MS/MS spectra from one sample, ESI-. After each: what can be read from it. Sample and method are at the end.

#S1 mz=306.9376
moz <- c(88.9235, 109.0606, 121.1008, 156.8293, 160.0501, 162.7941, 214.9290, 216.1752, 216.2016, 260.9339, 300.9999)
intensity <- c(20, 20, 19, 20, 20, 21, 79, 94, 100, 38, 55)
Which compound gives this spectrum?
Reads as inorganic or metal-containing ion. A better scan would help confirm this. Confidence 0.78. The spectrum may be mixed. tR 2.9 min. Collision energy 40.

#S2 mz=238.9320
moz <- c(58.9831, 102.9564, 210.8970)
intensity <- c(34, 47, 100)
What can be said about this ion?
Reads as inorganic or metal-containing ion. A better scan would help confirm this. Confidence 0.78. The spectrum may be mixed. tR 2.9 min. Collision energy 40.

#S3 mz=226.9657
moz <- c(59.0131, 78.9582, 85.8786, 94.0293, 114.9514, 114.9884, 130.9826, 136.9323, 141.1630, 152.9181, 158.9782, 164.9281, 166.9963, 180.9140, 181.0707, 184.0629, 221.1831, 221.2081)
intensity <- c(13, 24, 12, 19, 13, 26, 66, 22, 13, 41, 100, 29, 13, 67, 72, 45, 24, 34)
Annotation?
Reads as inorganic or metal-containing ion. A better scan would help confirm this. Confidence 0.78. The spectrum may be mixed. tR 2.9 min. Collision energy 40.

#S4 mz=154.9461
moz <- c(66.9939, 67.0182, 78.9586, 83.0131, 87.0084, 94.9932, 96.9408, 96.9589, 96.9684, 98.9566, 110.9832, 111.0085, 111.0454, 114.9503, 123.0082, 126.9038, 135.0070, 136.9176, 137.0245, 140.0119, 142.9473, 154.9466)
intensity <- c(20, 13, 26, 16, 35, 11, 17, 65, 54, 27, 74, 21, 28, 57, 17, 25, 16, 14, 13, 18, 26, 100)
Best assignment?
Not annotated. The spectrum may be mixed. tR 2.9 min. Collision energy 40.

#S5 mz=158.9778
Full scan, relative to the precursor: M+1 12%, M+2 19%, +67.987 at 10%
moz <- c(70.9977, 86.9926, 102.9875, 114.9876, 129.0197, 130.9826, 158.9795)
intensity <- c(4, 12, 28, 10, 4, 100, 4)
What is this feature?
Likely magnesium adduct ion: MgC3H3O6-. Confidence 0.86. tR 2.9 min. Collision energy 40.

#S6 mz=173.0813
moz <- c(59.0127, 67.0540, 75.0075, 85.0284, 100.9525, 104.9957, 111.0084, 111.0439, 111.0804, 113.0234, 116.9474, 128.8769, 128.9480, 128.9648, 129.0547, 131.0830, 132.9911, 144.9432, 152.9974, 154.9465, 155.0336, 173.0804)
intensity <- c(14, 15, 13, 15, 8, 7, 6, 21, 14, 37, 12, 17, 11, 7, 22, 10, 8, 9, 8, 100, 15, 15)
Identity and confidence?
Ion C8H13O4-, likely [M-H]- of C8H14O4; structure open. The spectrum may be mixed. tR 2.9 min. Collision energy 40.

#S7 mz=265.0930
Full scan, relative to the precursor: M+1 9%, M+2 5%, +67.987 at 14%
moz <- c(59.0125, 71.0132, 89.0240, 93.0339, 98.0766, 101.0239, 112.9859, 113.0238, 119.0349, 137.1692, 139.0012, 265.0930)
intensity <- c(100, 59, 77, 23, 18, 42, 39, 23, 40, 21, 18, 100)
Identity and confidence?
Losses from the precursor: C6H10O4 to 119.0349. tR 2.9 min. Collision energy 40.

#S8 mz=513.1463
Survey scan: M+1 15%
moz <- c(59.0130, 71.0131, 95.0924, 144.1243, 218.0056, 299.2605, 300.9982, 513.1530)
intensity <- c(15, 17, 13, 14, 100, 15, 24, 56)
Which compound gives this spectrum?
No annotation. tR 2.9 min. Collision energy 40.

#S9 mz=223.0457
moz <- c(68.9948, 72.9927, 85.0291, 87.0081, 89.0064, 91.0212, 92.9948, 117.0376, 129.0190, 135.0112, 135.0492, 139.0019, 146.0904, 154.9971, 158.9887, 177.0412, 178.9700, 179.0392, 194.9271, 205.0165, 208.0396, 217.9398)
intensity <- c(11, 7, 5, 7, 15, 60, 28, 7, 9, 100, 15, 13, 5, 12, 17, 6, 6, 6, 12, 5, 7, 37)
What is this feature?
Best ion formula, uncertain: C7H11O8-. Another ion of the same compound would help confirm this. Much of the strong signal is not assigned to this ion. The spectrum may be mixed. tR 2.9 min. Collision energy 40.

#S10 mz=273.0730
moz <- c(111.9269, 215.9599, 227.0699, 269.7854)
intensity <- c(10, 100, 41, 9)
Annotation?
Best ion formula, uncertain: C10H13N2O7-. Much of the strong signal is not assigned to this ion. The spectrum may be mixed. tR 2.9 min. Collision energy 40.

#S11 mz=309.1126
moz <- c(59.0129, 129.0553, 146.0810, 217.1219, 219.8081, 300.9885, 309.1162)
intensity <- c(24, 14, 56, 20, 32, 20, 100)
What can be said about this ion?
Not annotated. The spectrum may be mixed. tR 3.0 min. Collision energy 40.

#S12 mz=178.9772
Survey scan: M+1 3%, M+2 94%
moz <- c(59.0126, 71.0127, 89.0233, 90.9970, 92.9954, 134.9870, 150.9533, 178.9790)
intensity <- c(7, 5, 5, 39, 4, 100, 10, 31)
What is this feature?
Losses from the precursor: CO2 to 134.9870. tR 3.0 min. Collision energy 40.

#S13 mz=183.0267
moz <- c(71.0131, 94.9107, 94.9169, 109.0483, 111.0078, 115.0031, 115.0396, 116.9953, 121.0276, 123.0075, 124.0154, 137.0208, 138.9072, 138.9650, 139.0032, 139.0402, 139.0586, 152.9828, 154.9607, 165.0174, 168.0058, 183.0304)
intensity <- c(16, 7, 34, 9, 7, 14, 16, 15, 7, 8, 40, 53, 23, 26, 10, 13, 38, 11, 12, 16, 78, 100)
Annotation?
Losses from the precursor: CH2O2 to 137.0208. The spectrum may be mixed. tR 3.0 min. Collision energy 40.

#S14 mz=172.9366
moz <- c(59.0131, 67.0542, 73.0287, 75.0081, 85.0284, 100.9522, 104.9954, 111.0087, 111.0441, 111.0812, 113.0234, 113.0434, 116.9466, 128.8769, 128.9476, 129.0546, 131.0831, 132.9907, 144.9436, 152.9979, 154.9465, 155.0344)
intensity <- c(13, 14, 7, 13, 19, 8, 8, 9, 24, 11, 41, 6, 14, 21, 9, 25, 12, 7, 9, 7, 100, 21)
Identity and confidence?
Not annotated. The spectrum may be mixed. tR 3.0 min. Collision energy 40.

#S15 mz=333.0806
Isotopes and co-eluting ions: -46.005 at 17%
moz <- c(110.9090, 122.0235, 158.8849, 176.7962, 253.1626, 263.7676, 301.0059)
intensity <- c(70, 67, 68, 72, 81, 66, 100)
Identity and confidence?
The ion is C11H18NaO10-. Another ion of the same compound would help confirm this. Much of the strong signal is not assigned to this ion. tR 3.0 min. Collision energy 40.

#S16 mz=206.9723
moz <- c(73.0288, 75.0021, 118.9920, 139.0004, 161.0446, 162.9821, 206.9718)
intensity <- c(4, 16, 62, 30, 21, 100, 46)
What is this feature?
Losses from the precursor: CO2 to 162.9821. The spectrum may be mixed. tR 3.0 min. Collision energy 40.

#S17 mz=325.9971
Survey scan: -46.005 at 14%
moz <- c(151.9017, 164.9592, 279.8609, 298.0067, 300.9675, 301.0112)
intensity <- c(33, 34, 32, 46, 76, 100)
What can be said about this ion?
Reads as inorganic or metal-containing ion. Confidence 0.65. tR 3.0 min. Collision energy 40.

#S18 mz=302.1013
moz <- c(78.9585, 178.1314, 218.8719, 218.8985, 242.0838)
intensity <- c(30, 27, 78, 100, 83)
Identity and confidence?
Best ion formula, uncertain: C9H21NO8P-. Much of the strong signal is not assigned to this ion. The spectrum may be mixed. tR 3.0 min. Collision energy 40.

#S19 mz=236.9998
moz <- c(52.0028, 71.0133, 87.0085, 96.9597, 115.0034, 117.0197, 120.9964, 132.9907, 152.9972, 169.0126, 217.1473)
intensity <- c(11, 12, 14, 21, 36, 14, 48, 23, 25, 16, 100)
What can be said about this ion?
No annotation. The spectrum may be mixed. tR 3.0 min. Collision energy 40.

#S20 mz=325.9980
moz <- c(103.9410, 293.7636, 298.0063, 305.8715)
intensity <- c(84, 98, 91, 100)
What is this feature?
Reads as inorganic or metal-containing ion. Confidence 0.65. tR 3.0 min. Collision energy 40.

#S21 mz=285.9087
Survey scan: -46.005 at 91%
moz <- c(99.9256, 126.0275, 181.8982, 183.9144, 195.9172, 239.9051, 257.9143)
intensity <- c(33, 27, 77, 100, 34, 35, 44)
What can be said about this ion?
Reads as inorganic or metal-containing ion. Confidence 0.80. tR 3.0 min. Collision energy 40.

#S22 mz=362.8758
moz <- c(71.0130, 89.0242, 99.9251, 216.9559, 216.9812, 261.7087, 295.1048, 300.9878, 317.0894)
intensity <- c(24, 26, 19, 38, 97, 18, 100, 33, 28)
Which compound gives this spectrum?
No annotation. The spectrum may be mixed. tR 3.0 min. Collision energy 40.

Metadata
Species: Triticum aestivum
Mass spectrometer: Thermo Q Exactive HF-X Orbitrap
Preparation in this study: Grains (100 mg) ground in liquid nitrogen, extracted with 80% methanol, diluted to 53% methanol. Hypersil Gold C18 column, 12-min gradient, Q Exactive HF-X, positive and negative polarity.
Study design: Two high-quality wheat cultivars with different processing quality were compared by untargeted metabolomics of mature grains. The design compares cultivar ZM7698 with ZM22 (the control), with six replicates each, in positive and negative ionisation modes.
Sample metadata: extract: 80% methanol; material: grain; strain: Zhoumai 22; method: negative polarity, C18
Title: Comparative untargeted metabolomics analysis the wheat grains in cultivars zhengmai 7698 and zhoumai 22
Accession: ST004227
